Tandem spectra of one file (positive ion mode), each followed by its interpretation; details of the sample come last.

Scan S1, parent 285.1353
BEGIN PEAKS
285.1348:839 [C15H17N4O2+ (precursor)]
268.9796:25
268.1087:74 [C15H14N3O2+ loss of NH3]
257.1403:183 [C14H17N4O+ loss of CO]
224.1188:35
212.1183:350 [C13H14N3+ loss of C2H3NO2]
205.9664:73
187.9561:54
171.0146:38
166.0610:177 [C7H8N3O2+]
165.1020:34
163.0614:69 [C7H7N4O+]
138.0661:32
120.0810:239 [C8H10N+]
110.0716:999 [C5H8N3+]
90.9771:28
83.0608:75 [C4H7N2+]
82.0531:94
END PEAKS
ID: Likely CYCLO(-HIS-PHE), O=C1NC(Cc2cnc[nH]2)C(=O)NC1Cc1ccccc1 or a close isomer (C15H16N4O2, [M+H]+). Likely class: Carboxylic acids and derivatives. RT 0.8 min.
Ranked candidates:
- CYCLO(-HIS-PHE), O=C1NC(Cc2cnc[nH]2)C(=O)NC1Cc1ccccc1 as [M+H]+ 0.71
- Phe-his, NC(Cc1ccccc1)C(=O)NC(Cc1cnc[nH]1)C(=O)O as [M+H-H2O]+ 0.09
- not listed 0.20

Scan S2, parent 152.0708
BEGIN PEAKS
152.0705:999 [C8H10NO2+ (precursor)]
135.0554:268
134.0603:235 [C8H8NO+ loss of H2O]
125.0712:171
124.0757:39 [C7H10NO+ loss of CO]
121.0289:233 [C7H5O2+ loss of CH5N]
114.0382:51
113.0350:53
110.0606:126 [C6H8NO+ loss of C2H2O]
109.0763:71
107.0606:444
107.0494:483 [C7H7O+ loss of CH3NO]
96.0812:50 [C6H10N+ loss of C2O2]
96.0447:51 [C5H6NO+ loss of C3H4O]
92.9009:35
80.0502:39 [C5H6N+ loss of C3H4O2]
66.0344:89 [C4H4N+ loss of C4H6O2]
58.0295:46 [C2H4NO+ loss of C6H6O]
END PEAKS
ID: C8H10NO2+; most likely C8H9NO2 as [M+H]+. No structure assigned. RT 0.8 min.

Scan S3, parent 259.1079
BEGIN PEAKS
259.1079:404 [C14H15N2O3+ (precursor)]
241.0972:399 [C14H13N2O2+ loss of H2O]
231.1129:484 [C13H15N2O2+ loss of CO]
213.1023:202 [C13H13N2O+ loss of CH2O2]
203.1179:35
186.0910:29
162.0550:199 [C9H8NO2+ loss of C5H7NO]
153.0660:28
146.0601:999 [C9H8NO+]
137.0711:66 [C7H9N2O+]
136.0759:30
134.0602:160 [C8H8NO+]
125.0711:179 [C6H9N2O+]
107.0495:102 [C7H7O+]
97.0765:34
86.0606:181 [C4H8NO+]
70.0658:716 [C4H8N+]
68.0502:31
END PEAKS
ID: C14H15N2O3+; most likely C14H14N2O3 as [M+H]+. No structure assigned. RT 0.8 min.
Ranked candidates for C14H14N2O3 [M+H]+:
- O=C1NC(=Cc2ccc(O)cc2)C(=O)N2CCCC12 (in silico) 0.13
- O=C1C(=Cc2ccccc2)NC(=O)C2(O)CCCN12 0.03
- not listed 0.84

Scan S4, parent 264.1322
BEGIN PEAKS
264.1317:999 [C11H19N3NaO3+ (precursor)]
244.2481:23
195.1130:203 [C10H15N2O2+ loss of CH4NNaO]
191.0818:32 [C10H11N2O2+ loss of CH8NNaO]
181.1696:37
140.1373:17
120.0809:32 [C8H10N+]
118.0202:19
110.9910:18
89.9037:18
74.0971:138 [C4H12N+]
70.0658:89 [C4H8N+]
62.9689:17
55.9744:17
END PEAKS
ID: [M+Na]+ of C11H19N3O3; a weak lead is CC(C)CC1NC(=O)C(CCC(N)=O)NC1=O or something close to it. Likely class: Carboxylic acids and derivatives. Another ion of the same compound would help confirm this. RT 0.9 min.

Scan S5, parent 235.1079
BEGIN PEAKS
235.1070:163 [C12H15N2O3+ (precursor)]
207.1130:280 [C11H15N2O2+ loss of CO]
189.1025:44 [C11H13N2O+ loss of CH2O2]
187.0868:25
162.0915:176 [C10H12NO+ loss of C2H3NO2]
160.0757:39
144.0809:81 [C10H10N+ loss of C2H5NO3]
136.0758:35
120.0810:999 [C8H10N+]
91.0549:59 [C7H7+]
87.0559:90 [C3H7N2O+]
72.0814:21
70.0658:30
60.0451:220 [C2H6NO+]
END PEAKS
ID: [M+H]+ of C12H14N2O3; a weak lead is CYCLO(-PHE-SER), O=C1NC(Cc2ccccc2)C(=O)NC1CO or something close to it. Likely class: Carboxylic acids and derivatives. RT 0.9 min.
Ranked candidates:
- CYCLO(-PHE-SER), O=C1NC(Cc2ccccc2)C(=O)NC1CO as [M+H]+ 0.63
- Ser-phe, NC(CO)C(=O)NC(Cc1ccccc1)C(=O)O as [M+H-H2O]+ 0.06
- not listed 0.31

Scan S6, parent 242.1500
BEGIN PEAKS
225.1234:413 [C11H17N2O3+ loss of NH3]
197.1285:975 [C10H17N2O2+ loss of CH3NO]
169.1337:52 [C9H17N2O+ loss of C2H3NO2]
141.0658:26
129.0660:400 [C5H9N2O2+]
86.0970:999 [C5H12N+]
84.0449:481 [C4H6NO+]
69.0705:85 [C5H9+]
END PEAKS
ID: [M+H]+ of C11H19N3O3; a weak lead is CC(C)CC1NC(=O)C(CCC(N)=O)NC1=O or something close to it. RT 0.9 min.
Ranked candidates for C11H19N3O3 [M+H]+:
- CC(C)CC1NC(=O)C(CCC(N)=O)NC1=O 0.64
- 3-(5-butan-2-yl-3,6-dioxopiperazin-2-yl)propanamide, CCC(C)C1NC(=O)C(CCC(N)=O)NC1=O (in silico) 0.03
- not listed 0.33

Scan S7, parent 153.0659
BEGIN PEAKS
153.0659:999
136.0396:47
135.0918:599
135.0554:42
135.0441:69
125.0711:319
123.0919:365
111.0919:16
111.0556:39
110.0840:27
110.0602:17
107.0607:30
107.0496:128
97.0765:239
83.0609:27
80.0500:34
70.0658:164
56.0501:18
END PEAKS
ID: Composition C7H9N2O2+; not identified further. RT 0.9 min.

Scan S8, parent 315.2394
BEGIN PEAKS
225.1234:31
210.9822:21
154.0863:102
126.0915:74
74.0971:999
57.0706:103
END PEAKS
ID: Formula candidates: C15H31N4O3+ (61% of fragment height). Top candidate: [M+H]+ of C15H30N4O3. Assuming C15H31N4O3+: fragment formulas: 154.0863 C8H12NO2+, 126.0915 C7H12NO+, 74.0971 C4H12N+, 57.0706 C4H9+. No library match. RT 0.9 min.

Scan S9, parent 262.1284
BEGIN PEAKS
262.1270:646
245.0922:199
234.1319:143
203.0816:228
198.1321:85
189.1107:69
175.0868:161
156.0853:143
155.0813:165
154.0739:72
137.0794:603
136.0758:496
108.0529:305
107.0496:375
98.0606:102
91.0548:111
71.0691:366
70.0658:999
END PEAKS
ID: Fragments with one fitting formula: 107.0496 C7H7O+, 98.0606 C5H8NO+, 91.0548 C7H7+. Formula: undetermined. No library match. RT 0.9 min.

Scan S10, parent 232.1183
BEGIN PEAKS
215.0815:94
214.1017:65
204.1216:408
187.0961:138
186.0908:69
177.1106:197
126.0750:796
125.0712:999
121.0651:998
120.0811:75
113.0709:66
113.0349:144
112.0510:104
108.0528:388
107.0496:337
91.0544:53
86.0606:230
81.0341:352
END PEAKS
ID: Losses from the precursor: CH3NO to 187.0961, C6H10O4 to 86.0606. Fragments with one fitting formula: 125.0712 C6H9N2O+, 113.0709 C5H9N2O+, 112.0510 C4H6N3O+, 86.0606 C4H8NO+, 81.0341 C5H5O+. Formula: undetermined. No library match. RT 0.9 min.

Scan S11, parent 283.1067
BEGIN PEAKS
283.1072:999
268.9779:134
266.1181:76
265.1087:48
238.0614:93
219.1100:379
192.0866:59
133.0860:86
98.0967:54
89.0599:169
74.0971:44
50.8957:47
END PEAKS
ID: Fragments with one fitting formula: 133.0860 C6H13O3+, 98.0967 C6H12N+, 89.0599 C4H9O2+. Possible markers: 133.0860 (polyethylene glycol unit), 89.0599 (polyethylene glycol unit). Formula: undetermined. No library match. RT 1.0 min.

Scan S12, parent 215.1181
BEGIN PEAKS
215.1180:940 [C13H15N2O+ (precursor)]
197.1283:149
187.1231:999 [C12H15N2+ loss of CO]
170.0964:82 [C12H12N+ loss of CH3NO]
169.1336:327
160.1122:60 [C11H14N+ loss of C2HNO]
141.1387:67
141.1024:211
141.0662:50
130.0654:32
126.1278:40
114.0918:31
113.0713:92 [C5H9N2O+]
101.0714:32
86.0970:171
85.0403:34
58.0658:98 [C3H8N+]
56.0502:60 [C3H6N+]
END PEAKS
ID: Composition C13H15N2O+; not identified further. This scan alone may not settle the call. RT 1.0 min.

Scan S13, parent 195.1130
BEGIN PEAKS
195.1129:999 [C10H15N2O2+ (precursor)]
167.1180:69 [C9H15N2O+ loss of CO]
149.1075:24
139.1230:144 [C8H15N2+ loss of C2O2]
98.0605:202 [C5H8NO+ loss of C5H7NO]
70.0658:625 [C4H8N+]
END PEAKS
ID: [M+H]+ of C10H14N2O2; a weak lead is O=C1C2CCCN2C(=O)C2CCCN12 or something close to it. RT 1.0 min.
Ranked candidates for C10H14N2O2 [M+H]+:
- O=C1C2CCCN2C(=O)C2CCCN12 0.44
- not listed 0.56

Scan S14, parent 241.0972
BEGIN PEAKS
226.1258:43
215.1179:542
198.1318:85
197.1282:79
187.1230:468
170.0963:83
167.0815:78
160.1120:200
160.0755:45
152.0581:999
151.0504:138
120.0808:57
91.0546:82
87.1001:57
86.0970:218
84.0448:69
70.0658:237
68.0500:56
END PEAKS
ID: Composition C14H13N2O2+; not identified further. Another ion of the same compound would help confirm this. RT 1.0 min.

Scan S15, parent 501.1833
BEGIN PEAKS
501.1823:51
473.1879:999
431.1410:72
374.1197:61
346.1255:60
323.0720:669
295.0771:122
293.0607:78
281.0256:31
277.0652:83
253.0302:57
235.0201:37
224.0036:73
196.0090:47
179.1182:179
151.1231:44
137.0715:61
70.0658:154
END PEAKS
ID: Losses from the precursor: CO to 473.1879. Fragments with one fitting formula: 137.0715 C7H9N2O+. Formula candidates: C20H29N4O11+ (87% of fragment height). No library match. RT 1.1 min.

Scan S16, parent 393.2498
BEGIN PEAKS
335.0922:48
248.8616:55
241.8773:50
197.1284:344 [C10H17N2O2+]
141.9120:46
98.9042:51
74.0971:999 [C4H12N+]
70.0658:56 [C4H8N+]
60.0451:146 [C2H6NO+]
57.0706:83 [C4H9+]
END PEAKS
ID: Tentative composition C20H33N4O4+. Another ion of the same compound would help confirm this. RT 1.1 min.

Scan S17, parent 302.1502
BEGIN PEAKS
285.1058:92
261.1234:999 [C14H17N2O3+ loss of C2H3N]
243.0967:35
233.1286:52 [C13H17N2O2+ loss of C3H3NO]
171.0632:47
170.0598:36
155.0817:108 [C7H11N2O2+]
146.0714:46 [C8H8N3+]
139.0868:223 [C7H11N2O+]
136.0759:919 [C8H10NO+]
131.0688:244
130.0653:207 [C9H8N+]
107.0498:130 [C7H7O+]
98.0606:217 [C5H8NO+]
91.0547:33
86.0968:89 [C5H12N+]
74.0972:62 [C4H12N+]
70.0658:649 [C4H8N+]
END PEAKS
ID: Tentative composition C16H20N3O3+. RT 1.1 min.

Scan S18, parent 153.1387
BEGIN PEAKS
153.1387:999 [C9H17N2+ (precursor)]
136.1123:37 [C9H14N+ loss of NH3]
135.0918:717
135.0551:33
126.1279:307 [C8H16N+ loss of HCN]
125.1073:43 [C7H13N2+ loss of C2H4]
125.0711:391
124.1123:540 [C8H14N+ loss of CH3N]
123.0919:143 [C7H11N2+ loss of C2H6]
111.0920:194 [C6H11N2+ loss of C3H6]
111.0553:33
110.0843:58
107.0494:33
97.0765:278 [C5H9N2+ loss of C4H8]
85.0765:34 [C4H9N2+ loss of C5H8]
84.0815:56 [C5H10N+ loss of C4H7N]
82.0658:52 [C5H8N+ loss of C4H9N]
70.0658:255 [C4H8N+ loss of C5H9N]
END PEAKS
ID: Composition C9H17N2+; not identified further. RT 1.2 min.

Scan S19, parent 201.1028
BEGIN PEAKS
201.1022:999 [C12H13N2O+ (precursor)]
184.0753:10 [C12H10NO+ loss of NH3]
183.0919:182 [C12H11N2+ loss of H2O]
173.1290:10
173.0714:17 [C10H9N2O+ loss of C2H4]
159.0920:58 [C10H11N2+ loss of C2H2O]
156.1021:85
156.0813:21 [C11H10N+ loss of CH3NO]
144.0809:67 [C10H10N+ loss of C2H3NO]
123.0556:102 [C6H7N2O+ loss of C6H6]
100.0760:13
91.0548:19 [C7H7+]
88.0397:14
86.0970:199
86.0607:20 [C4H8NO+]
81.0454:17 [C4H5N2+]
69.0704:13 [C5H9+]
60.0450:16 [C2H6NO+]
END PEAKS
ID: Composition C12H13N2O+; not identified further. RT 1.2 min.

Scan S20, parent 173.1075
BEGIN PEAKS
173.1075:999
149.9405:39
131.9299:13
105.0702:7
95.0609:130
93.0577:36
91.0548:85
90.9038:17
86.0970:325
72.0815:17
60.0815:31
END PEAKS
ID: Composition C11H13N2+; not identified further. RT 1.2 min.

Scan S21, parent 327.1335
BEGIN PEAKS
327.1348:76 [C18H19N2O4+ (precursor)]
299.1401:61 [C17H19N2O3+ loss of CO]
254.1180:69 [C16H16NO2+ loss of C2H3NO2]
221.0922:110 [C11H13N2O3+]
193.0973:32
147.0444:22
146.0605:21
136.0758:999 [C8H10NO+]
119.0493:37
114.0427:59
107.0496:398 [C7H7O+]
91.0547:22
89.0602:31
END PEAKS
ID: Likely O=C1NC(Cc2ccc(O)cc2)C(=O)NC1Cc1ccc(O)cc1 or a close isomer (C18H18N2O4, [M+H]+). RT 1.2 min.
Ranked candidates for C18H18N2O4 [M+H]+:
- O=C1NC(Cc2ccc(O)cc2)C(=O)NC1Cc1ccc(O)cc1 0.79
- not listed 0.21

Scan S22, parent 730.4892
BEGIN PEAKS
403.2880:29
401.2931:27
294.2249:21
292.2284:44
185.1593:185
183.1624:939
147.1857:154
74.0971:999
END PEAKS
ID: Formula candidates: C42H68NO9+ (72% of fragment height). Top candidate: [M+H]+ of C42H67NO9. Assuming C42H68NO9+: peaks explained: 292.2284 C18H30NO2+, 74.0971 C4H12N+. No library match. RT 1.2 min.

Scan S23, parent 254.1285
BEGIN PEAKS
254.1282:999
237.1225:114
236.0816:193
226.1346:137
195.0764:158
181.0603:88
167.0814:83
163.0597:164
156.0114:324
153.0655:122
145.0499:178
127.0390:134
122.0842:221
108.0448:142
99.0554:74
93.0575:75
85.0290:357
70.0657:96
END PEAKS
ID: Losses from the precursor: CO to 226.1346. Fragments with one fitting formula: 108.0448 C6H6NO+, 70.0657 C4H8N+. Possible markers: 70.0657 (proline immonium). Formula: undetermined. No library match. RT 1.2 min.

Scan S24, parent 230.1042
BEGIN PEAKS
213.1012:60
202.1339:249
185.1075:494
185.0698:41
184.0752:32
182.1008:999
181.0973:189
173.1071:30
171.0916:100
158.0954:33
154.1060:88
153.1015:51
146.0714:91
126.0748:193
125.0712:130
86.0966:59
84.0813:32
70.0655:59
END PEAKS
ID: Composition C10H17N2O2S+; not identified further. What was isolated is the M+1 isotope of that ion. RT 1.2 min.

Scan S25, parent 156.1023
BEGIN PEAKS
156.1017:78 [C8H14NO2+ (precursor)]
110.0604:68 [C6H8NO+ loss of C2H6O]
108.0448:165 [C6H6NO+ loss of C2H8O]
100.1125:32
100.0398:37
92.0501:162 [C6H6N+ loss of C2H8O2]
88.0399:61 [C3H6NO2+ loss of C5H8]
86.0970:999 [C5H12N+ loss of C3H2O2]
82.0658:20
69.0706:246 [C5H9+ loss of C3H5NO2]
68.0502:36
65.0392:54 [C5H5+ loss of C3H9NO2]
END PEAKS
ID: C8H14NO2+; most likely C8H13NO2 as [M+H]+. No structure assigned. RT 1.3 min.

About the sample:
Organism: Bacillus subtilis
Sample metadata: treatment: untreated control
Project: ChemProp2-Xenobiotic Metabolism
